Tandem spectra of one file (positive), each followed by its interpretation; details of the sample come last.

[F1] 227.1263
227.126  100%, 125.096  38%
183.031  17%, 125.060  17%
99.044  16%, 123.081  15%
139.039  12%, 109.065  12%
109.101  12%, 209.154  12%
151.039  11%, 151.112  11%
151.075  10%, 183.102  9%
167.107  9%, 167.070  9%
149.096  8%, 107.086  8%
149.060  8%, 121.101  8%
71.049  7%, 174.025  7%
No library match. No formula scored well. Precursor loses C2H4O2 to 167.107. Fragments with one fitting formula: 121.101 C9H13+, 109.101 C8H13+, 107.086 C8H11+. It comes off at 1.6 min.

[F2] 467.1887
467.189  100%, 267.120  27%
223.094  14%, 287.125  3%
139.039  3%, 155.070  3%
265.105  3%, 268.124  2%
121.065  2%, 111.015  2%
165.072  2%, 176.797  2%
Peaks explained: 287.125 C15H20NaO4+, 267.120 C12H20NaO5+, 223.094 C10H16NaO4+. Best ion formula, uncertain: C21H32NaO10+. (p = 0.73). It comes off at 1.6 min.

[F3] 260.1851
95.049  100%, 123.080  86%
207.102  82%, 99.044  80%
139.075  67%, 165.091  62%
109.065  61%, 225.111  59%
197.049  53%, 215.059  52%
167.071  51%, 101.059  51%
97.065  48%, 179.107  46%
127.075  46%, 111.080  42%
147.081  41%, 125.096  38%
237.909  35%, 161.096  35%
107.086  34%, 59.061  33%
C13H26NO4+; most likely C13H22O4 as [M+NH4]+. No structure assigned. A better scan would help confirm this. (p = 0.76). It comes off at 1.6 min.

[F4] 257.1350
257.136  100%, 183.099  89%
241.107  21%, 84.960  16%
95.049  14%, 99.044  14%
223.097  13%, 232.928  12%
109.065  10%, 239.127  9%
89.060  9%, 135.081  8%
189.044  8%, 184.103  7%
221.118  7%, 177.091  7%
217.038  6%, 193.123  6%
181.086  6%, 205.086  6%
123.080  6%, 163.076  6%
Main product ions: 183.099 C8H16NaO3+, 99.044 C5H7O2+, 95.049 C6H7O+. C11H22NaO5+; most likely C11H22O5 as [M+Na]+. No structure assigned. (p = 0.78). It comes off at 1.6 min.

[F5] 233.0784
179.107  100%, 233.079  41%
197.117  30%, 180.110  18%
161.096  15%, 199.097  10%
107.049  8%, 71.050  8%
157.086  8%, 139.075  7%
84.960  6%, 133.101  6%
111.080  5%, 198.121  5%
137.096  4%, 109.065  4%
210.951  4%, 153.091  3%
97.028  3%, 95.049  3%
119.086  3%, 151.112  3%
Best ion formula, uncertain: C11H14NaO4+. A better scan would help confirm this. Some main peaks are unassigned, so the spectrum may be mixed. It comes off at 1.6 min.

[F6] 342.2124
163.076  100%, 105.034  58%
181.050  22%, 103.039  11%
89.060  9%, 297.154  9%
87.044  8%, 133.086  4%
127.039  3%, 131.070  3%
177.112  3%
C14H32NO8+; most likely C14H28O8 as [M+NH4]+. No structure assigned. A better scan would help confirm this. (p = 0.81). It comes off at 1.6 min.

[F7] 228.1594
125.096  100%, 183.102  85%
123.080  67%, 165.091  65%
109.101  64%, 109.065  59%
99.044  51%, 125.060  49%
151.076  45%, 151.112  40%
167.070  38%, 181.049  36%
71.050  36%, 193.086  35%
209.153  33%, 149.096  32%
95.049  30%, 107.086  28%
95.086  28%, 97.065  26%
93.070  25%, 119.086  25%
C12H22NO3+; most likely C12H18O3 as [M+NH4]+. No structure assigned. (p = 0.88). It comes off at 1.6 min.

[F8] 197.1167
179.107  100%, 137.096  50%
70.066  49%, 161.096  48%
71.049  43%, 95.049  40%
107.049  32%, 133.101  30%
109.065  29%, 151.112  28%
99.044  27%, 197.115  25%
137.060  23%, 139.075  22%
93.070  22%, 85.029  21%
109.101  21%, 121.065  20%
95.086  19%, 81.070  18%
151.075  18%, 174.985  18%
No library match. No formula scored well. Precursor loses H2O to 179.107, 2 H2O to 161.096, C2H4O2 to 137.096, CH2O2 + H2O to 133.101. Fragments with one fitting formula: 133.101 C10H13+, 93.070 C7H9+, 85.029 C4H5O2+. It comes off at 1.6 min.

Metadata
Organism: Homo sapiens
Acquired on: Q Exactive
This injection: method: C18 reverse phase, positive ESI, Q Exactive; material: arm skin swab; time: day 7; extract: ethanol-water (9:1)
